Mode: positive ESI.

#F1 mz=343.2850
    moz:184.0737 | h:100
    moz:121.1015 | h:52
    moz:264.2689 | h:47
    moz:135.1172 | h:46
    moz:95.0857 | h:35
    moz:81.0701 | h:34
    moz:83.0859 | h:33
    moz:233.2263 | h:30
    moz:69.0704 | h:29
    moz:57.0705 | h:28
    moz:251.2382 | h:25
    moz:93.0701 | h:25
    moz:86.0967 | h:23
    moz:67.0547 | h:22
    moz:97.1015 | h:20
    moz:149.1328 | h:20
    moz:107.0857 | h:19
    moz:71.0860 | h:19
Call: Fragments with one fitting formula: 135.1172 C10H15+, 121.1015 C9H13+, 107.0857 C8H11+, 97.1015 C7H13+, 95.0857 C7H11+, 93.0701 C7H9+, 86.0967 C5H12N+, 83.0859 C6H11+, 81.0701 C6H9+, 71.0860 C5H11+, 69.0704 C5H9+, 67.0547 C5H7+, 57.0705 C4H9+. Eluted at 446 s.

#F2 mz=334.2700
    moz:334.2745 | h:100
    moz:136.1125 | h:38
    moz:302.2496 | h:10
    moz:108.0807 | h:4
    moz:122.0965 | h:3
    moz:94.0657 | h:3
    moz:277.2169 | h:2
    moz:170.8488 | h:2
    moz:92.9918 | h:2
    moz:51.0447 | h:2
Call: Candidate ion formulas, none certain: C16H36N3O4+, score 0.36. Fragments with one fitting formula: 122.0965 C8H12N+, 108.0807 C7H10N+, 94.0657 C6H8N+. Eluted at 507 s.

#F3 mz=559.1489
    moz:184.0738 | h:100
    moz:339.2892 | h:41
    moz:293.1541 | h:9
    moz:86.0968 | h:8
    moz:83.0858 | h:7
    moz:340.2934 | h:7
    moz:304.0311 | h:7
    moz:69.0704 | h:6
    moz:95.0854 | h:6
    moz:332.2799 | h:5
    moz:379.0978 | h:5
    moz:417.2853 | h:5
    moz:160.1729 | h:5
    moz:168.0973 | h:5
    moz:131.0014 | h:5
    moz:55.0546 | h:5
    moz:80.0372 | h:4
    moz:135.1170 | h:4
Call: Fragments with one fitting formula: 95.0854 C7H11+, 86.0968 C5H12N+, 83.0858 C6H11+, 69.0704 C5H9+. Eluted at 472 s.

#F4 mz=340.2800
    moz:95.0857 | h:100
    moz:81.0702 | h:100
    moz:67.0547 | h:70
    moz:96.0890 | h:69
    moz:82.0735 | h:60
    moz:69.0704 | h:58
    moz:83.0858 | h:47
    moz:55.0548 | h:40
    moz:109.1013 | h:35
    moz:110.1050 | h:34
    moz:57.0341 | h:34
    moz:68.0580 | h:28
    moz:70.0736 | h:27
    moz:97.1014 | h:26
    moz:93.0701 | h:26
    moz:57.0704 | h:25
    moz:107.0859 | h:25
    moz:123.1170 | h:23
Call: Fragments with one fitting formula: 123.1170 C9H15+, 109.1013 C8H13+, 107.0859 C8H11+, 97.1014 C7H13+, 95.0857 C7H11+, 93.0701 C7H9+, 83.0858 C6H11+, 81.0702 C6H9+, 69.0704 C5H9+, 67.0547 C5H7+, 57.0704 C4H9+, 57.0341 C3H5O+, 55.0548 C4H7+. Eluted at 446 s.

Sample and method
Organism or sample type: Mus musculus
Acquired on: Q Exactive
Extract: methanol-water (1:1)
Method: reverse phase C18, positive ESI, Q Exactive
Study: ABX 3D Mouse Plates 1-16
Tags: 3DMouse
MassIVE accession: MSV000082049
